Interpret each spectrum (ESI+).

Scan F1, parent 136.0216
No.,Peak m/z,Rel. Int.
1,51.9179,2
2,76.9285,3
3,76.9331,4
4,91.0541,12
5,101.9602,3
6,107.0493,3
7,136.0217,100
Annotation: Unknown. RT 2.6 min.

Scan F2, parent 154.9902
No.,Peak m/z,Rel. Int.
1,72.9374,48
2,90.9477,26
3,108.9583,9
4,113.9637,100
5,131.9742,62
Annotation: Reads as inorganic or metal-containing ion. RT 2.7 min.

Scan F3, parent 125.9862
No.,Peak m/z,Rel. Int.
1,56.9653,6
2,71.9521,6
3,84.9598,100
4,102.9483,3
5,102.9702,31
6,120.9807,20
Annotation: Likely calcium adduct ion: CaC3H4NO2+. RT 2.7 min.

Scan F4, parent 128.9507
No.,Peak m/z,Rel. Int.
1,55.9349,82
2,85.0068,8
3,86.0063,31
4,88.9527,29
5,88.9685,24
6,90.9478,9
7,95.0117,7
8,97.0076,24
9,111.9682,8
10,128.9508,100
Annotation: Reads as inorganic or metal-containing ion. RT 2.8 min.

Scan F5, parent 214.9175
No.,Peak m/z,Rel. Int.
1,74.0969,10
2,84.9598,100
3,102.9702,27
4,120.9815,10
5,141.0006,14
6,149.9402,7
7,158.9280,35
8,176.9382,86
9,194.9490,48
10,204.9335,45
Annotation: Reads as inorganic or metal-containing ion. RT 3.0 min.

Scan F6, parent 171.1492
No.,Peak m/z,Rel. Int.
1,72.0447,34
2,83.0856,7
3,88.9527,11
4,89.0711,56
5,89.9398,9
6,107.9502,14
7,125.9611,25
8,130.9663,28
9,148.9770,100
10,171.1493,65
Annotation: Best ion formula, uncertain: C9H19N2O+. Some main peaks are unassigned, so the spectrum may be mixed. RT 3.1 min.

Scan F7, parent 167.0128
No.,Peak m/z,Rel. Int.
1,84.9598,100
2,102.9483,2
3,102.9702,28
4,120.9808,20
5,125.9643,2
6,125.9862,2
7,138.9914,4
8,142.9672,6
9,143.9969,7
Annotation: Reads as inorganic or metal-containing ion. RT 3.1 min.

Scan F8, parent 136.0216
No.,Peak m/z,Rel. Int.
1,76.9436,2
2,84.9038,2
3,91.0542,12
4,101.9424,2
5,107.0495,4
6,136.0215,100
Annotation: Best ion formula, uncertain: C7H6NS+. RT 3.1 min.

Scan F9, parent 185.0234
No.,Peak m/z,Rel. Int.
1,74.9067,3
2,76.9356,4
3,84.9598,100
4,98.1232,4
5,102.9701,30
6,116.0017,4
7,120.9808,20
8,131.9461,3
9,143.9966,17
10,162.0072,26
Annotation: Likely calcium adduct ion: CaC5H9N2O3+. RT 3.2 min.

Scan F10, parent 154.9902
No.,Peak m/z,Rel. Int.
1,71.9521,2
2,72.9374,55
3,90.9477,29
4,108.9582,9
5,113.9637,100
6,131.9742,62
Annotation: Reads as inorganic or metal-containing ion. RT 3.2 min.

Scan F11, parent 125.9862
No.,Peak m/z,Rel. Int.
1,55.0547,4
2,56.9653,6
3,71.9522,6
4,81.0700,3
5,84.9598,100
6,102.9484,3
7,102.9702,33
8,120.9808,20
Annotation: Likely calcium adduct ion: CaC3H4NO2+. RT 3.2 min.

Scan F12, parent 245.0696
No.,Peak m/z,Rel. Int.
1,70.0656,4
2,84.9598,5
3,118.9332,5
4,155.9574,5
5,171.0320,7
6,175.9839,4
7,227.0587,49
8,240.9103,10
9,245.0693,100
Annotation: Reads as metal adduct ion. This scan alone may not settle the call. RT 3.2 min.

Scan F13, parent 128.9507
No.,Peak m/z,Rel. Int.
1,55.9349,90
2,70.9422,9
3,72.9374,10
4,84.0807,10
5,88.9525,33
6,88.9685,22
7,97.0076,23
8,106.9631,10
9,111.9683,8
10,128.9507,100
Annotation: Reads as inorganic or metal-containing ion. RT 3.3 min.

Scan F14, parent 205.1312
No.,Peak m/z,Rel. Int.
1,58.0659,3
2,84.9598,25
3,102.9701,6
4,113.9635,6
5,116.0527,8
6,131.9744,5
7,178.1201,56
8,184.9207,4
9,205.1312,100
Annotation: Best ion formula, uncertain: C10H18N2NaO+. RT 3.3 min.
Fragment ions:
205.1312 C10H18N2NaO+ precursor
178.1201 C9H17NNaO+
58.0659 C3H8N+

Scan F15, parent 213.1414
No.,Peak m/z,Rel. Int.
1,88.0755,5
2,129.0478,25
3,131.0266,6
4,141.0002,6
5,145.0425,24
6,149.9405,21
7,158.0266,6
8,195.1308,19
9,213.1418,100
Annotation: Precursor loses H2O to 195.1308. RT 3.6 min.

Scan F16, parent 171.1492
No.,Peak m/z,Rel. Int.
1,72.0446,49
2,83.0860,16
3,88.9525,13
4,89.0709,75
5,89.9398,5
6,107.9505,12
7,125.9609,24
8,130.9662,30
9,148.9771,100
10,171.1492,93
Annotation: Best ion formula, uncertain: C9H19N2O+. RT 3.6 min.

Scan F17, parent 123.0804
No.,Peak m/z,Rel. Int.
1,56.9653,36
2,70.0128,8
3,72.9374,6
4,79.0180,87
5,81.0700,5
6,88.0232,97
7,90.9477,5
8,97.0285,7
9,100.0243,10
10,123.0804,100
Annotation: Likely formula C8H10O ([M+H]+, ion C8H11O+). RT 3.6 min.

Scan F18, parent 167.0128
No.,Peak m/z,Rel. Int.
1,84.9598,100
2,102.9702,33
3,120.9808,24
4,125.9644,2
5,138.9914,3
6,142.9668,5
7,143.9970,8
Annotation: Reads as inorganic or metal-containing ion. RT 3.6 min.

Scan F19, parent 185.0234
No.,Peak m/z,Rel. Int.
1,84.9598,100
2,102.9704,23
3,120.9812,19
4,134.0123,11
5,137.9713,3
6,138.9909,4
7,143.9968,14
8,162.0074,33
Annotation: Likely calcium adduct ion: CaC5H9N2O3+. RT 3.7 min.

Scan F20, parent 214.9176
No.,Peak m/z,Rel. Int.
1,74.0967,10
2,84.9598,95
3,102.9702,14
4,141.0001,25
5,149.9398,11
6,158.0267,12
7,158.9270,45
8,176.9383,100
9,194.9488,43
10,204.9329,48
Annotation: Reads as inorganic or metal-containing ion. RT 3.7 min.

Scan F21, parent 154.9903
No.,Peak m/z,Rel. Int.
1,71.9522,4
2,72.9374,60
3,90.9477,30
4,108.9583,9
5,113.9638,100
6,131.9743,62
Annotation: Reads as inorganic or metal-containing ion. RT 3.7 min.

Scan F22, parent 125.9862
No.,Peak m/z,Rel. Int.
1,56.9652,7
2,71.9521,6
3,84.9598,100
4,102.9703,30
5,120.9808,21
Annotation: Likely calcium adduct ion: CaC3H4NO2+. RT 3.7 min.

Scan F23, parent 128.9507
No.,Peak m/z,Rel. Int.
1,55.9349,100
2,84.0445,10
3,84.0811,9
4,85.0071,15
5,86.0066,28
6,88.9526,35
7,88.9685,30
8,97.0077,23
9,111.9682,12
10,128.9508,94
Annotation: Reads as inorganic or metal-containing ion. RT 3.8 min.

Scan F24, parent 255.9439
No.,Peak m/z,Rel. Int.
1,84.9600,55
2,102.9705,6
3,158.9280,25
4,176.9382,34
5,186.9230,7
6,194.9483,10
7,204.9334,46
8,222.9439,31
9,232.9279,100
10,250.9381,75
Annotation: Reads as inorganic or metal-containing ion. RT 3.8 min.

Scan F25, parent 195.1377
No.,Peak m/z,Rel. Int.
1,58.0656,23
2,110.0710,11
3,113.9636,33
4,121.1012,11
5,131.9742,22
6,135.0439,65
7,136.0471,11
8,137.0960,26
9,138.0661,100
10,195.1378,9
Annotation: Likely formula C12H18O2 ([M+H]+, ion C12H19O2+). RT 3.9 min.

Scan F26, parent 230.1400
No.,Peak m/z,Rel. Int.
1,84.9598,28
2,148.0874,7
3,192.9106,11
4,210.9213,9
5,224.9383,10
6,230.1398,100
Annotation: Reads as inorganic or metal-containing ion. RT 4.0 min.

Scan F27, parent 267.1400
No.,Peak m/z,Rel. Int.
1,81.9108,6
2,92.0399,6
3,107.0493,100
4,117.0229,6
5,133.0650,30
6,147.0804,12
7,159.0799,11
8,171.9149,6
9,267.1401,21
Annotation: Best ion formula, uncertain: C18H19O2+. RT 4.0 min.
Structure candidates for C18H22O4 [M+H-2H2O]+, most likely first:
0.20 Enterodiol, OCC(Cc1cccc(O)c1)C(CO)Cc1cccc(O)c1
0.80 not listed
Fragment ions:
267.1401 C18H19O2+ precursor
159.0799 C11H11O+
147.0804 C10H11O+
133.0650 C9H9O+
107.0493 C7H7O+

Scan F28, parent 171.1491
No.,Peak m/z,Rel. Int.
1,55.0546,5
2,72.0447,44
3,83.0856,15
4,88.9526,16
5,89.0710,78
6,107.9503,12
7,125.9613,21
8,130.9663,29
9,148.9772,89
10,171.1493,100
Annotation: Best ion formula, uncertain: C9H19N2O+. RT 4.1 min.

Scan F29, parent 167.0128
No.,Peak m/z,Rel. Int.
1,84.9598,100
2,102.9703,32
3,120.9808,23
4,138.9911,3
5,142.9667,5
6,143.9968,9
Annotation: Reads as inorganic or metal-containing ion. RT 4.1 min.

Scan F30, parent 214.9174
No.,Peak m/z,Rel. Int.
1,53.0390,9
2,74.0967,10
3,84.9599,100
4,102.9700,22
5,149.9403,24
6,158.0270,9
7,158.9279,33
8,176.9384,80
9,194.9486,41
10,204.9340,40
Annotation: Reads as inorganic or metal-containing ion. RT 4.2 min.

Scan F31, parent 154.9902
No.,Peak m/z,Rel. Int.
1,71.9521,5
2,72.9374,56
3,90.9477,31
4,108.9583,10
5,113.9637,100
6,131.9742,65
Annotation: Reads as inorganic or metal-containing ion. RT 4.2 min.

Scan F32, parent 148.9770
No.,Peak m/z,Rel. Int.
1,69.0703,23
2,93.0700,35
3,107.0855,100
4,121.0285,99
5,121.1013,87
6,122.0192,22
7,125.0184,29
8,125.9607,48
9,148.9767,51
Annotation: Reads as inorganic or metal-containing ion. This scan alone may not settle the call. RT 4.3 min.

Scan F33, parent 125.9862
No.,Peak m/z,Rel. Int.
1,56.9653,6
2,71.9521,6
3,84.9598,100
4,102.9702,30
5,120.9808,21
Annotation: Likely calcium adduct ion: CaC3H4NO2+. RT 4.3 min.

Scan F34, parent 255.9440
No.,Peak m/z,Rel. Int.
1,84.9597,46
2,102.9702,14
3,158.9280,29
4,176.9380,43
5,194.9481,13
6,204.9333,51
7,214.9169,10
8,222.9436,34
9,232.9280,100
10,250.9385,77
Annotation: Reads as inorganic or metal-containing ion. RT 4.3 min.

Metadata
MS platform: Q Exactive
Run details: method: C18 reverse phase, positive ESI, Q Exactive; run type: standard; material: oleic acid
Title: ONR Primary Bile acids
